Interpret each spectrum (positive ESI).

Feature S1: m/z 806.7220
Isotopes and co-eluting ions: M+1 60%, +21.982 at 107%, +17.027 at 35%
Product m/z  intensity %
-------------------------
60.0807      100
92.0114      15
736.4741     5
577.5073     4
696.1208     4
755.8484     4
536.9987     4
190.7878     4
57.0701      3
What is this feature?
Tentative composition C50H96NO6+. Elutes at 1419 s. CE 30.

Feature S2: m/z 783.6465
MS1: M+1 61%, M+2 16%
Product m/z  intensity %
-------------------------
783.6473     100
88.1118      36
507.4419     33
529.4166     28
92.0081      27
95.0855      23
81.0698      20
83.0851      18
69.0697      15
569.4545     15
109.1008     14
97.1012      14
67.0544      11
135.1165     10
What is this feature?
The ion is C48H88NaO6+. Class: Glycerolipids. Elutes at 1424 s. CE 30.
Assigned peaks: 67.0544: C5H7+ | 69.0697: C5H9+ | 81.0698: C6H9+ | 83.0851: C6H11+ | 95.0855: C7H11+ | 97.1012: C7H13+ | 109.1008: C8H13+ | 135.1165: C10H15+ | 569.4545: C35H62NaO4+ | 783.6473: precursor

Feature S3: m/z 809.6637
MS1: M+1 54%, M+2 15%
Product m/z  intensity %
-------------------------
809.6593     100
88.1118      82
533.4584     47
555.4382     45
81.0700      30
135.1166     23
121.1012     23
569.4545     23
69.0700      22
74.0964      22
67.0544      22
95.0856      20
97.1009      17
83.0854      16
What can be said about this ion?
The ion is C50H90NaO6+. This scan alone may not settle the call. Elutes at 1423 s. CE 30.
Assigned peaks: 67.0544: C5H7+ | 69.0700: C5H9+ | 81.0700: C6H9+ | 83.0854: C6H11+ | 95.0856: C7H11+ | 97.1009: C7H13+ | 121.1012: C9H13+ | 135.1166: C10H15+ | 809.6593: precursor

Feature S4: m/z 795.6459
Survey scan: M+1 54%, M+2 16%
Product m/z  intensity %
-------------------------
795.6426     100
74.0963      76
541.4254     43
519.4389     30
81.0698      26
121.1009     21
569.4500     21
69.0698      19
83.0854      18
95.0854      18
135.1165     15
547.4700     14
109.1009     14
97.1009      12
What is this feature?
The ion is C49H88NaO6+. Class: Glycerolipids. Elutes at 1416 s. CE 30.
Assigned peaks: 69.0698: C5H9+ | 81.0698: C6H9+ | 83.0854: C6H11+ | 95.0854: C7H11+ | 97.1009: C7H13+ | 109.1009: C8H13+ | 121.1009: C9H13+ | 135.1165: C10H15+ | 519.4389: C33H59O4+ | 541.4254: C35H57O4+ | 795.6426: precursor

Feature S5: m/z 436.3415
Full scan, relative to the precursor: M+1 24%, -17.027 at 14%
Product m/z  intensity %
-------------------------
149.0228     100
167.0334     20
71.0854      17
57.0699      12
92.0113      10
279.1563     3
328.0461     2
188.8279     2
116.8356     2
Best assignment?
Ion C26H46NO4+, likely [M+NH4]+ of C26H42O4; structure open. Class: Benzene and substituted derivatives. Elutes at 1425 s. CE 30.
Assigned peaks: 57.0699: C4H9+ | 71.0854: C5H11+ | 149.0228: C8H5O3+ | 167.0334: C8H7O4+
Chance of each structure for C26H42O4 [M+NH4]+: Dinonyl phthalate, CCCCCCCCCOC(=O)c1ccccc1C(=O)OCCCCCCCCC (0.11) | Octyl decyl phthalate, CCCCCCCCCCOC(=O)c1ccccc1C(=O)OCCCCCCCC (0.05) | 1-O-heptyl 2-O-undecyl benzene-1,2-dicarboxylate, CCCCCCCCCCCOC(=O)c1ccccc1C(=O)OCCCCCCC (0.04) | bis(2-ethylheptyl) benzene-1,2-dicarboxylate, CCCCCC(CC)COC(=O)c1ccccc1C(=O)OCC(CC)CCCCC (0.03) | not listed (0.77)

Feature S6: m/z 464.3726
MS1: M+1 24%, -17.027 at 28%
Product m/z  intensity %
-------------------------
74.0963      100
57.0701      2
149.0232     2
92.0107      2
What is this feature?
Tentative composition C28H50NO4+. Elutes at 1416 s. CE 30.
Assigned peaks: 74.0963: C4H12N+

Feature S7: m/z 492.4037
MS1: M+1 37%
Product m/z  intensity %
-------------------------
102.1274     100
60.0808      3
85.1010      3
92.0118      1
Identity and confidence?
Tentative composition C30H54NO4+. Elutes at 1422 s. CE 30.

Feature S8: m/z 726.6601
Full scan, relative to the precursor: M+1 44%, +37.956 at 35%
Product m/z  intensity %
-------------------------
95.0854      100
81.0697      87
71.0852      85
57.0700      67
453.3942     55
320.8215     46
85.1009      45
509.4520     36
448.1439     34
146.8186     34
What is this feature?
Ion C44H88NO6+, likely [M+NH4]+ of C44H84O6; structure open. Elutes at 1421 s. CE 30.
Assigned peaks: 57.0700: C4H9+ | 71.0852: C5H11+ | 81.0697: C6H9+ | 85.1009: C6H13+ | 95.0854: C7H11+ | 453.3942: C28H53O4+
Chance of each structure for C44H84O6 [M+NH4]+: decyl 9,10-di(octanoyloxy)octadecanoate, CCCCCCCCCCOC(=O)CCCCCCCC(OC(=O)CCCCCCC)C(CCCCCCCC)OC(=O)CCCCCCC (0.12) | (2-formyloxy-3-icosanoyloxypropyl) icosanoate, CCCCCCCCCCCCCCCCCCCC(=O)OCC(COC(=O)CCCCCCCCCCCCCCCCCCC)OC=O (0.03) | not listed (0.85)

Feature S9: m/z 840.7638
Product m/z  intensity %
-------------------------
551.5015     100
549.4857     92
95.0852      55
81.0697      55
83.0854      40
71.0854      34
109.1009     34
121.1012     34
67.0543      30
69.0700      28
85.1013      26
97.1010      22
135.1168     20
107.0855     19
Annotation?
Tentative composition C51H102NO7+. The spectrum may be mixed. Elutes at 1409 s. CE 30.
Assigned peaks: 67.0543: C5H7+ | 69.0700: C5H9+ | 71.0854: C5H11+ | 81.0697: C6H9+ | 83.0854: C6H11+ | 85.1013: C6H13+ | 95.0852: C7H11+ | 97.1010: C7H13+ | 107.0855: C8H11+ | 109.1009: C8H13+ | 121.1012: C9H13+ | 135.1168: C10H15+ | 551.5015: C35H67O4+

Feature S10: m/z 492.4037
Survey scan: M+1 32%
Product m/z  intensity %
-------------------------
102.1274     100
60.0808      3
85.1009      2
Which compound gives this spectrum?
Tentative composition C30H54NO4+. Elutes at 1415 s. CE 30.

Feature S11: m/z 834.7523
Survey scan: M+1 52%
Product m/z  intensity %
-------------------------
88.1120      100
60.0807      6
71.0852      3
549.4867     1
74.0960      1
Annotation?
Tentative composition C52H100NO6+. Elutes at 1415 s. CE 30.

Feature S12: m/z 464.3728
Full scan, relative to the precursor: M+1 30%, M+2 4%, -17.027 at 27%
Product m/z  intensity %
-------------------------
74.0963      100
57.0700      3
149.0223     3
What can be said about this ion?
Tentative composition C28H50NO4+. Elutes at 1423 s. CE 30.
Assigned peaks: 74.0963: C4H12N+

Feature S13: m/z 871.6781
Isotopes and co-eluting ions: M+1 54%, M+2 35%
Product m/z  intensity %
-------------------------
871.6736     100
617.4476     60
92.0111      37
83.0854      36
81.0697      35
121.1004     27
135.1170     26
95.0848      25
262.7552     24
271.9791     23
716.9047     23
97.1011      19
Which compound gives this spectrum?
Tentative composition C55H92NaO6+. This ion alone may not settle the call. Elutes at 1413 s. CE 30.
Assigned peaks: 81.0697: C6H9+ | 83.0854: C6H11+ | 95.0848: C7H11+ | 97.1011: C7H13+ | 121.1004: C9H13+ | 135.1170: C10H15+ | 871.6736: precursor

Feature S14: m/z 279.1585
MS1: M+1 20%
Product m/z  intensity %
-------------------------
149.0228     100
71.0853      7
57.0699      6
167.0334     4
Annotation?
Tentatively MEHP, CCCCC(CC)COC(=O)c1ccccc1C(=O)O (C16H22O4, [M+H]+). Class: Benzene and substituted derivatives. Elutes at 1410 s. CE 30.
Assigned peaks: 57.0699: C4H9+ | 71.0853: C5H11+ | 149.0228: C8H5O3+
Chance of each structure for C16H22O4 [M+H]+: MEHP, CCCCC(CC)COC(=O)c1ccccc1C(=O)O (0.66) | Octyl hydrogen phthalate, CCCCCCCCOC(=O)c1ccccc1C(=O)O (0.04) | not listed (0.30)

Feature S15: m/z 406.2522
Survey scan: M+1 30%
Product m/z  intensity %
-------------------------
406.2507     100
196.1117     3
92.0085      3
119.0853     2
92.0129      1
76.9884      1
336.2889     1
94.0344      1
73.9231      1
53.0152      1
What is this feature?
Tentative composition C30H32N+. This scan alone may not settle the call. Elutes at 1422 s. CE 30.

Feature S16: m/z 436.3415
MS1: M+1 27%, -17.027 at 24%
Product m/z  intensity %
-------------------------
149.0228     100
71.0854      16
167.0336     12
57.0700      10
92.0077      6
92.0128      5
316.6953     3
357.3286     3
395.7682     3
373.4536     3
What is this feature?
Ion C26H46NO4+, likely [M+NH4]+ of C26H42O4; structure open. Elutes at 1411 s. CE 30.
Assigned peaks: 57.0700: C4H9+ | 71.0854: C5H11+ | 149.0228: C8H5O3+ | 167.0336: C8H7O4+
Chance of each structure for C26H42O4 [M+NH4]+: Dinonyl phthalate, CCCCCCCCCOC(=O)c1ccccc1C(=O)OCCCCCCCCC (0.11) | Octyl decyl phthalate, CCCCCCCCCCOC(=O)c1ccccc1C(=O)OCCCCCCCC (0.05) | 1-O-heptyl 2-O-undecyl benzene-1,2-dicarboxylate, CCCCCCCCCCCOC(=O)c1ccccc1C(=O)OCCCCCCC (0.04) | bis(2-ethylheptyl) benzene-1,2-dicarboxylate, CCCCCC(CC)COC(=O)c1ccccc1C(=O)OCC(CC)CCCCC (0.03) | not listed (0.77)

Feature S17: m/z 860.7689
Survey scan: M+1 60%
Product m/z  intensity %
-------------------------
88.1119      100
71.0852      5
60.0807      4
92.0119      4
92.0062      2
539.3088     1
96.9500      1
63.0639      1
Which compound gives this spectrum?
Tentative composition C54H102NO6+. Elutes at 1420 s. CE 30.
Assigned peaks: 71.0852: C5H11+

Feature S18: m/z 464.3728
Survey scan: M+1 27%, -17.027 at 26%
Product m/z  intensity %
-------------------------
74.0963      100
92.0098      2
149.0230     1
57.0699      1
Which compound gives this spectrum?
Tentative composition C28H50NO4+. Elutes at 1409 s. CE 30.
Assigned peaks: 74.0963: C4H12N+

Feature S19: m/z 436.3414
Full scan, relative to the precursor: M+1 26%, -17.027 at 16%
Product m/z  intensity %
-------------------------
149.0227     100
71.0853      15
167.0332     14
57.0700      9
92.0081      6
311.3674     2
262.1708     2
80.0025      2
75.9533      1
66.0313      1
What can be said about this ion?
Ion C26H46NO4+, likely [M+NH4]+ of C26H42O4; structure open. Elutes at 1418 s. CE 30.
Assigned peaks: 57.0700: C4H9+ | 71.0853: C5H11+ | 149.0227: C8H5O3+ | 167.0332: C8H7O4+
Chance of each structure for C26H42O4 [M+NH4]+: Dinonyl phthalate, CCCCCCCCCOC(=O)c1ccccc1C(=O)OCCCCCCCCC (0.11) | Octyl decyl phthalate, CCCCCCCCCCOC(=O)c1ccccc1C(=O)OCCCCCCCC (0.05) | 1-O-heptyl 2-O-undecyl benzene-1,2-dicarboxylate, CCCCCCCCCCCOC(=O)c1ccccc1C(=O)OCCCCCCC (0.04) | bis(2-ethylheptyl) benzene-1,2-dicarboxylate, CCCCCC(CC)COC(=O)c1ccccc1C(=O)OCC(CC)CCCCC (0.03) | not listed (0.77)

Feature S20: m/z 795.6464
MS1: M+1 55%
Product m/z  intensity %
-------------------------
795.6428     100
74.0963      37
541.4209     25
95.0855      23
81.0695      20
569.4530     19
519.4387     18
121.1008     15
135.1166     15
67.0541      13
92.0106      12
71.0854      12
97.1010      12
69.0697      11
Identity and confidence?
The ion is C49H88NaO6+. Elutes at 1423 s. CE 30.
Assigned peaks: 67.0541: C5H7+ | 69.0697: C5H9+ | 71.0854: C5H11+ | 81.0695: C6H9+ | 95.0855: C7H11+ | 97.1010: C7H13+ | 121.1008: C9H13+ | 135.1166: C10H15+ | 541.4209: C33H58NaO4+ | 795.6428: precursor

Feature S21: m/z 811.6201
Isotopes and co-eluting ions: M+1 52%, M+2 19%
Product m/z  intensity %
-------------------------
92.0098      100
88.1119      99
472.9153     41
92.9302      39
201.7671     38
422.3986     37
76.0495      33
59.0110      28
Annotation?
Tentative composition C49H88KO6+. This ion alone may not settle the call. Much of the strong signal is not assigned to this ion. Elutes at 1419 s. CE 30.

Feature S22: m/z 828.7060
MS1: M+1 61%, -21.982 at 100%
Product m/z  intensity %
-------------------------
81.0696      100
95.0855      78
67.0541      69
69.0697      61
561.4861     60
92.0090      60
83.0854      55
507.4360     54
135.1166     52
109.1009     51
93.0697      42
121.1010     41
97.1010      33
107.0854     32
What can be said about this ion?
Tentative composition C52H94NO6+. Elutes at 1421 s. CE 30.
Assigned peaks: 67.0541: C5H7+ | 69.0697: C5H9+ | 81.0696: C6H9+ | 83.0854: C6H11+ | 93.0697: C7H9+ | 95.0855: C7H11+ | 97.1010: C7H13+ | 107.0854: C8H11+ | 109.1009: C8H13+ | 121.1010: C9H13+ | 135.1166: C10H15+ | 561.4861: C36H65O4+

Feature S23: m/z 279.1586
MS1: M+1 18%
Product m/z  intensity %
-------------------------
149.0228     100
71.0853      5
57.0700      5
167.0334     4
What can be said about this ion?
Tentatively MEHP, CCCCC(CC)COC(=O)c1ccccc1C(=O)O (C16H22O4, [M+H]+). Class: Benzene and substituted derivatives. Elutes at 1424 s. CE 30.
Assigned peaks: 57.0700: C4H9+ | 71.0853: C5H11+ | 149.0228: C8H5O3+
Chance of each structure for C16H22O4 [M+H]+: MEHP, CCCCC(CC)COC(=O)c1ccccc1C(=O)O (0.66) | Octyl hydrogen phthalate, CCCCCCCCOC(=O)c1ccccc1C(=O)O (0.04) | not listed (0.30)

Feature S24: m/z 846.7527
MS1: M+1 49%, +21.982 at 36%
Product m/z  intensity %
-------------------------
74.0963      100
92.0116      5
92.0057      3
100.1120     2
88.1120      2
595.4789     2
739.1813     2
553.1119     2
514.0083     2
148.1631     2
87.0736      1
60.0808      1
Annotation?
Tentative composition C53H100NO6+. Elutes at 1417 s. CE 30.

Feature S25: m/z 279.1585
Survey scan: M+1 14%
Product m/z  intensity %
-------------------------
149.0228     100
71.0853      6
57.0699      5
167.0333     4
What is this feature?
Tentatively MEHP, CCCCC(CC)COC(=O)c1ccccc1C(=O)O (C16H22O4, [M+H]+). Elutes at 1417 s. CE 30.
Assigned peaks: 57.0699: C4H9+ | 71.0853: C5H11+ | 149.0228: C8H5O3+
Chance of each structure for C16H22O4 [M+H]+: MEHP, CCCCC(CC)COC(=O)c1ccccc1C(=O)O (0.66) | Octyl hydrogen phthalate, CCCCCCCCOC(=O)c1ccccc1C(=O)O (0.04) | not listed (0.30)

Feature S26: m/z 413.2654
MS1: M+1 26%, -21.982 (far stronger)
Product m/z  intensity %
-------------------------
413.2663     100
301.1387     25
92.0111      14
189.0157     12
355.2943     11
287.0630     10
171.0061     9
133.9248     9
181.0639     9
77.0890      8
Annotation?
The ion is C24H38NaO4+. Elutes at 1413 s. CE 30.

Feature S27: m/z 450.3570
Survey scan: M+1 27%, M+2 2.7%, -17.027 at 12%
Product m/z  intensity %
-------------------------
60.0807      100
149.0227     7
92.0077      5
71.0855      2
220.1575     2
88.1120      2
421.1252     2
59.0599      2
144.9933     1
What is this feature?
The ion is C27H48NO4+. This scan alone may not settle the call. Elutes at 1419 s. CE 30.
Assigned peaks: 60.0807: C3H10N+ | 149.0227: C8H5O3+

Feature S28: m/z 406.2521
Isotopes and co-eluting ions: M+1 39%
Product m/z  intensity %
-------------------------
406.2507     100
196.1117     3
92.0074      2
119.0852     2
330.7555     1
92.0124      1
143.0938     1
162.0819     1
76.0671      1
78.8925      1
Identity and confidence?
Tentative composition C30H32N+. This scan alone may not settle the call. Elutes at 1415 s. CE 30.

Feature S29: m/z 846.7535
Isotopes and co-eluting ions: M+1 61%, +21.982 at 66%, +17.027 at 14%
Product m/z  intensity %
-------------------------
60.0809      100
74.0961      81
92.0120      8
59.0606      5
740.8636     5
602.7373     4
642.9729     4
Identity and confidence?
Tentative composition C53H100NO6+. Elutes at 1424 s. CE 30.

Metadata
Sample origin: Mus musculus
MS platform: Thermo Q Exactive Orbitrap
Preparation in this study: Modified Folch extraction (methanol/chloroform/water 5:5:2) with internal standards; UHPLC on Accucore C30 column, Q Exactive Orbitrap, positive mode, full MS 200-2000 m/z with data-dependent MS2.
Run details: genotype: wild type; material: differentiated adipocytes (cultured cells); dose: 100 uM; treatment: even-chain fatty acid mix (FA 16:0, FA 16:1(9Z)); strain: 3T3-L1; time: 96 h
Title: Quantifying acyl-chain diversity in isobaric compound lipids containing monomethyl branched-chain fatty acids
